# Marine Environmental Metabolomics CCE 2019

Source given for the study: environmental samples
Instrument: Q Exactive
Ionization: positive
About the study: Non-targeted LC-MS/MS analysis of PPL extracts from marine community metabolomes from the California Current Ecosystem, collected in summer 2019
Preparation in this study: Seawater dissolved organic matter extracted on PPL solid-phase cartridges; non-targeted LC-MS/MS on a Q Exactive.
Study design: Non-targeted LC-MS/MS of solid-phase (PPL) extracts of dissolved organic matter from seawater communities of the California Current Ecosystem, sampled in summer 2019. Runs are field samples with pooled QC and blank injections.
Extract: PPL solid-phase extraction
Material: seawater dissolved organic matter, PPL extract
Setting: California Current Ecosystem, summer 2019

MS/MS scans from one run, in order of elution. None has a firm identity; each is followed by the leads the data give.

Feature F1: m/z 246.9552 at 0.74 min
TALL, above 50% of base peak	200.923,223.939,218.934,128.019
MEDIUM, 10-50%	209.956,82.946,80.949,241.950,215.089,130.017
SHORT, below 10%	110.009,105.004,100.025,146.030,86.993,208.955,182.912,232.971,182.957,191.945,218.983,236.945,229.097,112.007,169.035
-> Reads as inorganic or metal-containing ion. Confidence 0.80.

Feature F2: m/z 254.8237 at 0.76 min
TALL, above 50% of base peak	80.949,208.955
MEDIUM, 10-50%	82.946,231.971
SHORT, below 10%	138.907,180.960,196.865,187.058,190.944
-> Reads as inorganic or metal-containing ion. Confidence 0.80.

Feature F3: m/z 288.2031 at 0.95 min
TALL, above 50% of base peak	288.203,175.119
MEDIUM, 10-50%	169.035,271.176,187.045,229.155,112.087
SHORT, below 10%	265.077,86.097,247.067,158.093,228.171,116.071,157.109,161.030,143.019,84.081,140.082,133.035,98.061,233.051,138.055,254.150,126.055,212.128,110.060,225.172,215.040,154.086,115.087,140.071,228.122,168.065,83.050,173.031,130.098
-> Tentative composition C12H26N5O3+. The call may need more than this one scan. Confidence 0.62.
Annotated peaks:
  288.203: C12H26N5O3+ precursor
  271.176: C12H23N4O3+ (NH3 lost)
  229.155: C11H21N2O3+ (CH5N3 lost)
  228.171: C11H22N3O2+ (CH4N2O lost)
  225.172: C11H21N4O+ (CH5NO2 lost)
  175.119: C6H15N4O2+ (C6H11NO lost)
  158.093: C6H12N3O2+ (C6H14N2O lost)
  157.109: C6H13N4O+ (C6H13NO2 lost)
  154.086: C8H12NO2+ (C4H14N4O lost)
  140.082: C6H10N3O+ (C6H16N2O2 lost)
  140.071: C7H10NO2+ (C5H16N4O lost)
  138.055: C7H8NO2+ (C5H18N4O lost)
  130.098: C5H12N3O+ (C7H14N2O2 lost)
  126.055: C6H8NO2+ (C6H18N4O lost)
  116.071: C5H10NO2+ (C7H16N4O lost)
  115.087: C5H11N2O+ (C7H15N3O2 lost)
  112.087: C5H10N3+ (C7H16N2O3 lost)
  110.060: C6H8NO+ (C6H18N4O2 lost)
  98.061: C5H8NO+ (C7H18N4O2 lost)
  86.097: C5H12N+
  84.081: C5H10N+
  83.050: C5H7O+

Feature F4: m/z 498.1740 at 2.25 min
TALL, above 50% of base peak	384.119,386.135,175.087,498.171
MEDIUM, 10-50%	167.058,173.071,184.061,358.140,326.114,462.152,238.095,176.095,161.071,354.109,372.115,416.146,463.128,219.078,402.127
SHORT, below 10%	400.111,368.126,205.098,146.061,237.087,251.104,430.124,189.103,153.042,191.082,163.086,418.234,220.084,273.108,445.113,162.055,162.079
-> Likely calcium adduct ion: CaC17H34N2O12+. Confidence 0.53.

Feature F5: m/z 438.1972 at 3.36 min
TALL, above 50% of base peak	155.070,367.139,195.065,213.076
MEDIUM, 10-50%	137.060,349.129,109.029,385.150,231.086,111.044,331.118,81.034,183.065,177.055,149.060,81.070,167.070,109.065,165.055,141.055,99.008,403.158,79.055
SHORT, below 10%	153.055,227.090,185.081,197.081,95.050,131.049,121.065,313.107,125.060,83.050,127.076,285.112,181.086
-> Tentative composition C18H32NO11+. Confidence 0.75.
Annotated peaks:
  385.150: C18H25O9+ (2 H2O + NH3 lost)
  367.139: C18H23O8+ (H9NO3 lost)
  349.129: C18H21O7+ (H11NO4 lost)
  231.086: C10H15O6+
  213.076: C10H13O5+
  197.081: C10H13O4+
  195.065: C10H11O4+
  185.081: C9H13O4+
  183.065: C9H11O4+
  181.086: C10H13O3+
  177.055: C10H9O3+
  167.070: C9H11O3+
  165.055: C9H9O3+
  155.070: C8H11O3+
  153.055: C8H9O3+
  149.060: C9H9O2+
  141.055: C7H9O3+
  137.060: C8H9O2+
  131.049: C9H7O+
  127.076: C7H11O2+
  125.060: C7H9O2+
  121.065: C8H9O+
  111.044: C6H7O2+
  109.065: C7H9O+
  109.029: C6H5O2+
  99.008: C4H3O3+
  95.050: C6H7O+
  83.050: C5H7O+
  81.070: C6H9+
  81.034: C5H5O+
  79.055: C6H7+

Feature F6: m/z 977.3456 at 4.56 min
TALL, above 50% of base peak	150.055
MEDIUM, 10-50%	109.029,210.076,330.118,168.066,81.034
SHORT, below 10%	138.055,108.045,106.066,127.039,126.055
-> Small ions: 168.066 C8H10NO3+, 150.055 C8H8NO2+, 138.055 C7H8NO2+, 109.029 C6H5O2+, 81.034 C5H5O+. Formula: undetermined. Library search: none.

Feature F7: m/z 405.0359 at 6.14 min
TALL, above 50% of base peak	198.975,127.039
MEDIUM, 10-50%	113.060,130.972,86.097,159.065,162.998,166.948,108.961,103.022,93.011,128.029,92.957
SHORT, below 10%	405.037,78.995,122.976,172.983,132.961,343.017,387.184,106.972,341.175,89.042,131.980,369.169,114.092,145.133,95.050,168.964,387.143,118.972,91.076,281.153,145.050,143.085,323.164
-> Small ions: 127.039 C6H7O3+, 113.060 C6H9O2+, 86.097 C5H12N+. Often a marker: 86.097 (leucine or isoleucine immonium); isomers are possible. Formula: undetermined. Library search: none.

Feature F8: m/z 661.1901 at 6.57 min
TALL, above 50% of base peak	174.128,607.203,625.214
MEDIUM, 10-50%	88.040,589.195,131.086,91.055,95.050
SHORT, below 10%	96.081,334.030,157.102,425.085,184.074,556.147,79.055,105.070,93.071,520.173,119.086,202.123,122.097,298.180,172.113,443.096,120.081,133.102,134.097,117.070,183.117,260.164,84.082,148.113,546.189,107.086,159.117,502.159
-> Neutral losses: HCl to 625.214. Small ions: 174.128 C12H16N+, 172.113 C12H14N+, 157.102 C12H13+, 131.086 C10H11+, 122.097 C8H12N+, 119.086 C9H11+, 105.070 C8H9+, 96.081 C6H10N+, 95.050 C6H7O+, 93.071 C7H9+, 91.055 C7H7+, 88.040 C3H6NO2+, 79.055 C6H7+. Formula: undetermined. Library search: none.

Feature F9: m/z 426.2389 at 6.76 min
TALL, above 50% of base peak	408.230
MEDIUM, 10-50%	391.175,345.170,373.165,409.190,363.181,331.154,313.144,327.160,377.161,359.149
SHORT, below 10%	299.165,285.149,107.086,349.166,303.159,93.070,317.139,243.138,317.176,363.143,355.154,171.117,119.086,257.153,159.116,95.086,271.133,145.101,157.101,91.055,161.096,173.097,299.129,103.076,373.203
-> Neutral losses: H2O to 408.230. Small ions: 171.117 C13H15+, 161.096 C11H13O+, 119.086 C9H11+, 107.086 C8H11+, 103.076 C5H11O2+, 95.086 C7H11+, 93.070 C7H9+, 91.055 C7H7+. Formula: undetermined. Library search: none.

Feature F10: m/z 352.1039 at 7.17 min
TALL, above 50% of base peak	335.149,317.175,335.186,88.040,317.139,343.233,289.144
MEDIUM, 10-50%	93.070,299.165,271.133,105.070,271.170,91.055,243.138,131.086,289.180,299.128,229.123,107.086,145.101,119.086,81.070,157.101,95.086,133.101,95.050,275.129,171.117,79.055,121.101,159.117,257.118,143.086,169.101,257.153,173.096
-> Small ions: 171.117 C13H15+, 169.101 C13H13+, 157.101 C12H13+, 143.086 C11H11+, 131.086 C10H11+, 121.101 C9H13+, 119.086 C9H11+, 107.086 C8H11+, 105.070 C8H9+, 95.086 C7H11+, 95.050 C6H7O+, 93.070 C7H9+, 91.055 C7H7+, 88.040 C3H6NO2+, 81.070 C6H9+, 79.055 C6H7+. Often a marker: 91.055 (benzyl or tropylium); isomers are possible. Formula: undetermined. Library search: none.

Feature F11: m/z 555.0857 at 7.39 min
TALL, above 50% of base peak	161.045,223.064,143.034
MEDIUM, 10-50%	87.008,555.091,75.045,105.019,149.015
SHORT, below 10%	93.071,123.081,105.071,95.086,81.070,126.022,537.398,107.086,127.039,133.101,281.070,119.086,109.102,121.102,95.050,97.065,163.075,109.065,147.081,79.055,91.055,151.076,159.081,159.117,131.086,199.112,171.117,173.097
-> Small ions: 161.045 C6H9O5+, 143.034 C6H7O4+, 127.039 C6H7O3+, 123.081 C8H11O+, 121.102 C9H13+, 119.086 C9H11+, 109.102 C8H13+, 109.065 C7H9O+, 107.086 C8H11+, 105.071 C8H9+, 105.019 C3H5O4+, 97.065 C6H9O+, 95.086 C7H11+, 95.050 C6H7O+, 93.071 C7H9+, 91.055 C7H7+, 87.008 C3H3O3+, 81.070 C6H9+. Tentative formulas, best first: C18H24N2O16P+ 0.08. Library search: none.

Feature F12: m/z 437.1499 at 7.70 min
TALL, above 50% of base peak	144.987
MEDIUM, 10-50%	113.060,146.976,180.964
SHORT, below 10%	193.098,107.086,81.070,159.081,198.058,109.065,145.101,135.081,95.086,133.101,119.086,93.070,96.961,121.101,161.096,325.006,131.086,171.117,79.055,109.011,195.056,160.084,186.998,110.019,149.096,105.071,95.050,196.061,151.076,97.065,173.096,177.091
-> Small ions: 159.081 C11H11O+, 135.081 C9H11O+, 121.101 C9H13+, 119.086 C9H11+, 113.060 C6H9O2+, 109.065 C7H9O+, 107.086 C8H11+, 95.086 C7H11+, 93.070 C7H9+, 81.070 C6H9+. Formula: undetermined. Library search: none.

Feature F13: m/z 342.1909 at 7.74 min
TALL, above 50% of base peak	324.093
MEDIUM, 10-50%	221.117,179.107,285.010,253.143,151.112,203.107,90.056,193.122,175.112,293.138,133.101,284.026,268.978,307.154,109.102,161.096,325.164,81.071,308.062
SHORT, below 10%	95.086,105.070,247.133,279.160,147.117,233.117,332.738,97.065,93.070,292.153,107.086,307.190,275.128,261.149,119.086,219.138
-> The ion is C17H28NO6+. Confidence 0.98.
Annotated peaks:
  307.154: C17H23O5+ (H2O + NH3 lost)
  293.138: C16H21O5+ (CH7NO lost)
  279.160: C16H23O4+ (CH5NO2 lost)
  275.128: C16H19O4+ (CH9NO2 lost)
  261.149: C16H21O3+ (CH7NO3 lost)
  253.143: C14H21O4+ (C3H7NO2 lost)
  247.133: C15H19O3+ (C2H9NO3 lost)
  233.117: C14H17O3+ (C3H11NO3 lost)
  221.117: C13H17O3+ (C4H11NO3 lost)
  219.138: C14H19O2+ (C3H9NO4 lost)
  193.122: C12H17O2+ (C5H11NO4 lost)
  179.107: C11H15O2+ (C6H13NO4 lost)
  175.112: C12H15O+ (C5H13NO5 lost)
  161.096: C11H13O+ (C6H15NO5 lost)
  151.112: C10H15O+ (C7H13NO5 lost)
  147.117: C11H15+ (C6H13NO6 lost)
  119.086: C9H11+
  109.102: C8H13+
  107.086: C8H11+
  105.070: C8H9+
  97.065: C6H9O+
  95.086: C7H11+
  93.070: C7H9+

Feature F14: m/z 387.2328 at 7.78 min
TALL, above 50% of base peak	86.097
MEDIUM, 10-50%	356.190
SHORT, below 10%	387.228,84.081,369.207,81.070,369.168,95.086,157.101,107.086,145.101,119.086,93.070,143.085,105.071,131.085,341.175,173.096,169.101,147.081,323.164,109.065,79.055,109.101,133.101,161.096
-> Small ions: 86.097 C5H12N+, 84.081 C5H10N+. Often a marker: 86.097 (leucine or isoleucine immonium); isomers are possible. Formula: undetermined. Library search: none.

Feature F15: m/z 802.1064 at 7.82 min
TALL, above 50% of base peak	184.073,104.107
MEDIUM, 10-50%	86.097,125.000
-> Small ions: 104.107 C5H14NO+, 86.097 C5H12N+. Often a marker: 104.107 (choline); isomers are possible. Formula: undetermined. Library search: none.

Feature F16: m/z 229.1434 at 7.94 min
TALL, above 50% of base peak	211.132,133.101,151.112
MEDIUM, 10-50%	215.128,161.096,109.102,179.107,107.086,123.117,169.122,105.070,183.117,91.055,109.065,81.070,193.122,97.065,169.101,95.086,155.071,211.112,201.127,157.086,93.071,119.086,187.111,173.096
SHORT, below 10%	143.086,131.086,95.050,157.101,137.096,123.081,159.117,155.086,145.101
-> Ion C12H21O4+, likely [M+H]+ of C12H20O4; structure open. Confidence 0.95.
Annotated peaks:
  215.128: C11H19O4+ (CH2 lost)
  193.122: C12H17O2+ (2 H2O lost)
  179.107: C11H15O2+ (CH6O2 lost)
  169.122: C10H17O2+ (C2H4O2 lost)
  161.096: C11H13O+ (CH8O3 lost)
  157.101: C12H13+ (H8O4 lost)
  157.086: C8H13O3+ (C4H8O lost)
  155.071: C8H11O3+ (C4H10O lost)
  151.112: C10H15O+ (C2H6O3 lost)
  143.086: C11H11+ (CH10O4 lost)
  137.096: C9H13O+ (C3H8O3 lost)
  131.086: C10H11+ (C2H10O4 lost)
  123.117: C9H15+ (C3H6O4 lost)
  123.081: C8H11O+ (C4H10O3 lost)
  119.086: C9H11+ (C3H10O4 lost)
  109.102: C8H13+ (C4H8O4 lost)
  109.065: C7H9O+ (C5H12O3 lost)
  107.086: C8H11+ (C4H10O4 lost)
  105.070: C8H9+ (C4H12O4 lost)
  97.065: C6H9O+ (C6H12O3 lost)
  95.086: C7H11+ (C5H10O4 lost)
  95.050: C6H7O+ (C6H14O3 lost)
  93.071: C7H9+ (C5H12O4 lost)
  91.055: C7H7+ (C5H14O4 lost)
  81.070: C6H9+ (C6H12O4 lost)
